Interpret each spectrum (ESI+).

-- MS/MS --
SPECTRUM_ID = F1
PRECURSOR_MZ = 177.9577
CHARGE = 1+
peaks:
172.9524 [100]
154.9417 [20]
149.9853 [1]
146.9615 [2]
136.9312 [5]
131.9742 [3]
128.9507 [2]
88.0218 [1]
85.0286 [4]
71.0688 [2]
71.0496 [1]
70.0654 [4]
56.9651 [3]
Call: Likely inorganic or metal-containing ion. Eluted at 0.3 min.

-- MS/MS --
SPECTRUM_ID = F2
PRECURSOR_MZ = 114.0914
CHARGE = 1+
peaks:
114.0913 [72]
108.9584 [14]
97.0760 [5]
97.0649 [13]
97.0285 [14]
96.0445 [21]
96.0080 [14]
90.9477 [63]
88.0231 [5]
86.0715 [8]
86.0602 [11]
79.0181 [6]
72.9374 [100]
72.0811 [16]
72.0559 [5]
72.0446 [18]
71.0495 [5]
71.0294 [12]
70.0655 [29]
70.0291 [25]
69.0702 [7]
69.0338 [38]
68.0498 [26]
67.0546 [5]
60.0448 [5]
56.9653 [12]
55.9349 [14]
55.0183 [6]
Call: Tentative composition C6H12NO+. Eluted at 0.3 min.

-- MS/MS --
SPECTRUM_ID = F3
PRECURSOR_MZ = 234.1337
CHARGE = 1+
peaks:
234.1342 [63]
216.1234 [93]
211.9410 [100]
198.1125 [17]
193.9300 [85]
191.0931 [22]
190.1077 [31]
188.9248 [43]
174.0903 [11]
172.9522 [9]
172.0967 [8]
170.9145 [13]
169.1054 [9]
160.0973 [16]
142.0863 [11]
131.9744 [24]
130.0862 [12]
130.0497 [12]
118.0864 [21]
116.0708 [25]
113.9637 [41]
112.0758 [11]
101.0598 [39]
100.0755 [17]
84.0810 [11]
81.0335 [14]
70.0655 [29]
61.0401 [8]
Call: Likely formula C10H19NO5 ([M+H]+, ion C10H20NO5+). Eluted at 0.3 min.
Peaks:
- 234.1342 C10H20NO5+ (precursor)
- 216.1234 C10H18NO4+
- 198.1125 C10H16NO3+
- 190.1077 C8H16NO4+
- 172.0967 C8H14NO3+
- 160.0973 C7H14NO3+
- 142.0863 C7H12NO2+
- 130.0862 C6H12NO2+
- 130.0497 C5H8NO3+
- 118.0864 C5H12NO2+
- 116.0708 C5H10NO2+
- 112.0758 C6H10NO+
- 101.0598 C5H9O2+
- 100.0755 C5H10NO+
- 84.0810 C5H10N+
- 81.0335 C5H5O+
- 70.0655 C4H8N+

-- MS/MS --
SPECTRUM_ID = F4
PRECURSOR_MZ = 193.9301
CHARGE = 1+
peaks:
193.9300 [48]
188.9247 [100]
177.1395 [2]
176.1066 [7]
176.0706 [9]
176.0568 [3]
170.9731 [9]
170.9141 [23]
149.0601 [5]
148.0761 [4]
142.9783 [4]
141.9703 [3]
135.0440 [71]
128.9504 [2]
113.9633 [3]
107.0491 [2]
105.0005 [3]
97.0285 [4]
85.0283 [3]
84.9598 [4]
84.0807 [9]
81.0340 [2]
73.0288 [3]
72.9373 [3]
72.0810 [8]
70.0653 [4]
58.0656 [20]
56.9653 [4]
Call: Unassigned. Eluted at 0.4 min.

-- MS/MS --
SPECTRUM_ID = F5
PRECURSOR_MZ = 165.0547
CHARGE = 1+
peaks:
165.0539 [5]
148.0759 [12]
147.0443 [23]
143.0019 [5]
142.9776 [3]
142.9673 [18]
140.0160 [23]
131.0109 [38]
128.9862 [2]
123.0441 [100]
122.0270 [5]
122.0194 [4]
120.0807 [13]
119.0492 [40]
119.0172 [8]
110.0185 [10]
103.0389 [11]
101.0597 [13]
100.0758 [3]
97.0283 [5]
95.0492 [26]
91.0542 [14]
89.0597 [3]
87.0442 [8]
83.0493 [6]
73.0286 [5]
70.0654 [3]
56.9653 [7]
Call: Precursor loses H2O to 147.0443, C2H2O to 123.0441, CH2O2 to 119.0492, C2H2O3 to 91.0542. Fragments with one fitting formula: 91.0542 C7H7+, 87.0442 C4H7O2+, 83.0493 C5H7O+. Eluted at 0.4 min.

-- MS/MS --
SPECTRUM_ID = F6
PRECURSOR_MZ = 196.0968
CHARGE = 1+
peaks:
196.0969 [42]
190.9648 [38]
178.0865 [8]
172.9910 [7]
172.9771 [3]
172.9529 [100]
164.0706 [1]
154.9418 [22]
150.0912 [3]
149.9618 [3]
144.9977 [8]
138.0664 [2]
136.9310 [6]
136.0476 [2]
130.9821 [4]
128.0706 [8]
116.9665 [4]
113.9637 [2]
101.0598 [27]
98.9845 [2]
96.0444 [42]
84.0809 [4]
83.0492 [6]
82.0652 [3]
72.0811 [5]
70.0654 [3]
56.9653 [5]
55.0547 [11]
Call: The ion is C10H14NO3+. Some main peaks are unassigned, so the spectrum may be mixed. Eluted at 0.4 min.

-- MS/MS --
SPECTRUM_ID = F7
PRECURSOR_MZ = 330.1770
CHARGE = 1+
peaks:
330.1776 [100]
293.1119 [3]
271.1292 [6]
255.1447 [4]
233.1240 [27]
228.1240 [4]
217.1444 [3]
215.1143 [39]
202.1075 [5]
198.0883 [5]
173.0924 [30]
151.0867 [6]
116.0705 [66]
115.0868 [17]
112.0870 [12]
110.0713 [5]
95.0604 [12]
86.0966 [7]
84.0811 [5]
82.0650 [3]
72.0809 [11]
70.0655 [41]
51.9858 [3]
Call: Tentative composition C13H24N5O5+. Eluted at 0.4 min.
Peaks:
- 330.1776 C13H24N5O5+ (precursor)
- 271.1292 C12H19N2O5+
- 255.1447 C11H19N4O3+
- 233.1240 C8H17N4O4+
- 215.1143 C8H15N4O3+
- 202.1075 C9H16NO4+
- 198.0883 C8H12N3O3+
- 173.0924 C7H13N2O3+
- 151.0867 C8H11N2O+
- 116.0705 C5H10NO2+
- 115.0868 C5H11N2O+
- 112.0870 C5H10N3+
- 110.0713 C5H8N3+
- 95.0604 C5H7N2+
- 86.0966 C5H12N+
- 84.0811 C5H10N+
- 82.0650 C5H8N+
- 72.0809 C4H10N+
- 70.0655 C4H8N+

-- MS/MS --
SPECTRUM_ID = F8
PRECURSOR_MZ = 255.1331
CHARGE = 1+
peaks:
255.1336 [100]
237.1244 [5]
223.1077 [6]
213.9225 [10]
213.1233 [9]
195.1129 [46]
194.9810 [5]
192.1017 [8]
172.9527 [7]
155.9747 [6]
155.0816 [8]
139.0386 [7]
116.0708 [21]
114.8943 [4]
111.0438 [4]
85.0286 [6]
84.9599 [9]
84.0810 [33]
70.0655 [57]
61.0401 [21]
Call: Tentative composition C12H19N2O4+. A better scan would help confirm this. Eluted at 0.4 min.
Candidates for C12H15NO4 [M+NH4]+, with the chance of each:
- 3-(4-hydroxyphenyl)-2-(propanoylamino)propanoic acid, CCC(=O)NC(Cc1ccc(O)cc1)C(=O)O: 0.23
- methyl (2S)-2-acetamido-3-(4-hydroxyphenyl)propanoate, COC(=O)C(Cc1ccc(O)cc1)NC(C)=O: 0.04
- not listed: 0.73
Peaks:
- 255.1336 C12H19N2O4+ (precursor)
- 237.1244 C12H17N2O3+
- 223.1077 C11H15N2O3+
- 213.1233 C10H17N2O3+
- 195.1129 C10H15N2O2+
- 192.1017 C11H14NO2+
- 155.0816 C7H11N2O2+
- 139.0386 C7H7O3+
- 116.0708 C5H10NO2+
- 111.0438 C6H7O2+
- 85.0286 C4H5O2+
- 84.0810 C5H10N+
- 70.0655 C4H8N+

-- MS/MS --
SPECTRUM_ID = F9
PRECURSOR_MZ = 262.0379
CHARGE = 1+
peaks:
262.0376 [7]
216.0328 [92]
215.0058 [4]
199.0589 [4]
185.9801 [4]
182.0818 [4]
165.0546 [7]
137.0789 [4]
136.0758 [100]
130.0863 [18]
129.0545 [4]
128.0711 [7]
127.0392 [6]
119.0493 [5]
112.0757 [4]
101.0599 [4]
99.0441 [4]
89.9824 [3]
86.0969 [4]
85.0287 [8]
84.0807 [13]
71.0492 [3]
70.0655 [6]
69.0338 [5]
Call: [M+H]+ of C9H11NO6S; best candidate, uncertain: tyrosine O-sulfate, NC(Cc1ccc(OS(=O)(=O)O)cc1)C(=O)O. Class: Carboxylic acids and derivatives. Eluted at 0.4 min.
Candidates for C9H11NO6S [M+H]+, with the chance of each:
- tyrosine O-sulfate, NC(Cc1ccc(OS(=O)(=O)O)cc1)C(=O)O: 0.52
- N-sulfotyrosine, O=C(O)C(Cc1ccc(O)cc1)NS(=O)(=O)O: 0.04
- not listed: 0.44
Peaks:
- 262.0376 C9H12NO6S+ (precursor)
- 216.0328 C8H10NO4S+
- 182.0818 C9H12NO3+
- 165.0546 C9H9O3+
- 136.0758 C8H10NO+
- 130.0863 C6H12NO2+
- 128.0711 C6H10NO2+
- 127.0392 C6H7O3+
- 119.0493 C8H7O+
- 112.0757 C6H10NO+
- 99.0441 C5H7O2+
- 85.0287 C4H5O2+
- 84.0807 C5H10N+
- 70.0655 C4H8N+
- 69.0338 C4H5O+

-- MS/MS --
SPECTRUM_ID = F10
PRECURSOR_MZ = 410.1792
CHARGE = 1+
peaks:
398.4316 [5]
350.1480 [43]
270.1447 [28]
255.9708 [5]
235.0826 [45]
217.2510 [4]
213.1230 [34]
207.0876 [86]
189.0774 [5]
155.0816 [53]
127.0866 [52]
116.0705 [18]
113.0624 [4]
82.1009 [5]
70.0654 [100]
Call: Fragments with one fitting formula: 155.0816 C7H11N2O2+, 116.0705 C5H10NO2+, 70.0654 C4H8N+. Commonly read as 70.0654 (proline immonium), though other structures fit. Eluted at 0.4 min.

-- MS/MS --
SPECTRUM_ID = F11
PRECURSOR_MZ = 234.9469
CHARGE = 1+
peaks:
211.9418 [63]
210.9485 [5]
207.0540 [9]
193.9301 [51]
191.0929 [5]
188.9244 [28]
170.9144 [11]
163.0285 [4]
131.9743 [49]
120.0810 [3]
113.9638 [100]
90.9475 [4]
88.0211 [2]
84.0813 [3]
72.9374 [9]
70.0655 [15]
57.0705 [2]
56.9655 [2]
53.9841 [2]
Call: Likely inorganic or metal-containing ion. Eluted at 0.4 min.

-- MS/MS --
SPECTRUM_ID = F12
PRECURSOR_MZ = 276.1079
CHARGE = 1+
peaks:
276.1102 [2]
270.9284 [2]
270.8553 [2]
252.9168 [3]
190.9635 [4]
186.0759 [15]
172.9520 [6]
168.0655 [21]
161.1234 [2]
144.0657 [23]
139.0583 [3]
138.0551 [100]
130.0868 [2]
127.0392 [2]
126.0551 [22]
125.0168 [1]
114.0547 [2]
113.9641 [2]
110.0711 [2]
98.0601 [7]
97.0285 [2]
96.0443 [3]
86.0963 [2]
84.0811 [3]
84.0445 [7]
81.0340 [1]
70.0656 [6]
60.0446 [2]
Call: Likely N-Acetylmuramic Acid, CC(=O)NC1C(O)OC(CO)C(O)C1OC(C)C(=O)O (C11H19NO8, [M+H-H2O]+). Class: Organooxygen compounds. Eluted at 0.4 min.
Candidates, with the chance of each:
- N-Acetylmuramic Acid, CC(=O)NC1C(O)OC(CO)C(O)C1OC(C)C(=O)O as [M+H-H2O]+: 0.76
- CC(O)=NC1C2OCC(O2)C(O)C1OC(C)C(=O)O as [M+H]+: 0.13
- not listed: 0.11
Peaks:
- 276.1102 C11H18NO7+ (precursor)
- 186.0759 C8H12NO4+
- 168.0655 C8H10NO3+
- 144.0657 C6H10NO3+
- 138.0551 C7H8NO2+
- 126.0551 C6H8NO2+
- 98.0601 C5H8NO+
- 84.0445 C4H6NO+
- 70.0656 C4H8N+

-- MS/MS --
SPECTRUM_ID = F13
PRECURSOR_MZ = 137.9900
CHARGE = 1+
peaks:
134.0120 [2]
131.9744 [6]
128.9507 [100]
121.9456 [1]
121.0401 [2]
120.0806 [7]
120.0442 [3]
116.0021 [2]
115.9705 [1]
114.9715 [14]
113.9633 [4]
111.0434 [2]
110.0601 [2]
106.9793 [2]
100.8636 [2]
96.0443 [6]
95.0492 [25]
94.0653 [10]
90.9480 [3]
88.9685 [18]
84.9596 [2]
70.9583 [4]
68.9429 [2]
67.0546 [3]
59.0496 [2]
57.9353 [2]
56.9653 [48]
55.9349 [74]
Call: Likely inorganic or metal-containing ion. Eluted at 0.4 min.

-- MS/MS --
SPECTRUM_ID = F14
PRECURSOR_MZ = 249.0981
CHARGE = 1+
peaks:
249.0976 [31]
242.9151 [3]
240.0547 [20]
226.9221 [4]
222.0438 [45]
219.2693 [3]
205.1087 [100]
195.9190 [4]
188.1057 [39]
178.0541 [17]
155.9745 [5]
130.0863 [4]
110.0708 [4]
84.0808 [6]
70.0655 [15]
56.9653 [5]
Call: Precursor loses CO2 to 205.1087. Fragments with one fitting formula: 84.0808 C5H10N+, 70.0655 C4H8N+. Commonly read as 70.0655 (proline immonium), though other structures fit. Eluted at 0.5 min.

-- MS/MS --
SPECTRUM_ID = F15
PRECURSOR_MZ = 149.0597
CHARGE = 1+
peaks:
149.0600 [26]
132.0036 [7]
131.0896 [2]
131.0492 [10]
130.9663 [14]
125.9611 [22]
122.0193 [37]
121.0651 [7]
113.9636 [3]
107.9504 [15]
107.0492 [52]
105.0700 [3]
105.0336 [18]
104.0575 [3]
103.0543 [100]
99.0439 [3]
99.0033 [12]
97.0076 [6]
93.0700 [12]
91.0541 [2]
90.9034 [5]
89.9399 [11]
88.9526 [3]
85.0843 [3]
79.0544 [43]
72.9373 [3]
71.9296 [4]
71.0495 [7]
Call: Likely formula C9H8O2 ([M+H]+, ion C9H9O2+). Eluted at 0.5 min.
Peaks:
- 149.0600 C9H9O2+ (precursor)
- 131.0492 C9H7O+
- 121.0651 C8H9O+
- 107.0492 C7H7O+
- 105.0336 C7H5O+
- 103.0543 C8H7+
- 93.0700 C7H9+
- 79.0544 C6H7+

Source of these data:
Sample origin: Homo sapiens
Acquired on: Q Exactive
Time: 10:00 h
Extract: 80% methanol
Material: saliva
Title: SEED - Saliva Dataset
Tags: saliva, human, SEED
